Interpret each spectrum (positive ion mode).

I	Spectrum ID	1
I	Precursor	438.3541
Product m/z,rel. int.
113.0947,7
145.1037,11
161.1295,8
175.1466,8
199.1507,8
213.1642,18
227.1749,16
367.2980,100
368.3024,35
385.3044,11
Fragments: 367.2980 C26H39O+, 213.1642 C16H21+. Tentative composition C26H48NO4+. Likely class: Steroids and steroid derivatives. Estimated probability 0.59. Retention 5.7 min.
Candidates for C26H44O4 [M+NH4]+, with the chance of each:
- CCC(=O)CCC(C)C1CCC2C3C(O)CC4CC(O)CCC4(C)C3CC(O)C12C (0.16)
- CC(C=O)CC(C)C1CCC2C3C(O)C(C)C4CC(O)CCC4(C)C3CC(O)C12C (0.05)
- Dihomoursodeoxycholic acid, CC(CCCCC(=O)O)C1CCC2C3C(O)CC4CC(O)CCC4(C)C3CCC12C (0.04)
- none of these (0.75)

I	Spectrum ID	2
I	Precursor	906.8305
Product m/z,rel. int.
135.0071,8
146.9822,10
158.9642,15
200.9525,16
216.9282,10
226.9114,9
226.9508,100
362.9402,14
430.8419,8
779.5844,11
Probably not a sample metabolite as such: salt cluster ion, C13H13O26Na14+. A better scan would help confirm this. Estimated probability 0.75. Retention 9.0 min.

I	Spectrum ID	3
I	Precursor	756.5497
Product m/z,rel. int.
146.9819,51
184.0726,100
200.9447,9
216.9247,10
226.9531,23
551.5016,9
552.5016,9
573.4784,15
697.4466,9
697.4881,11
Main product ions: 551.5016 C35H67O4+, 184.0726 C5H15NO4P+. Tentative composition C42H79NO8P+. Likely class: Glycerophospholipids. Estimated probability 0.76. Retention 9.1 min.

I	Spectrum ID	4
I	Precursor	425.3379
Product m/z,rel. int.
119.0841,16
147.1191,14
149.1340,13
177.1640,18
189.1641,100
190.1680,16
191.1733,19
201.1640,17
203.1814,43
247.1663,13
Formula: undetermined. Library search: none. Retention 6.8 min.

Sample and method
Source given for the study: animalia
MS platform: maXis
Preparation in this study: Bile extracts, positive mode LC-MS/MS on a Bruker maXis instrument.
Method: positive mode LC-MS/MS, maXis
Material: bile
Study: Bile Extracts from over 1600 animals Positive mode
Keywords: Bile Acids, Animals, Bile Salts
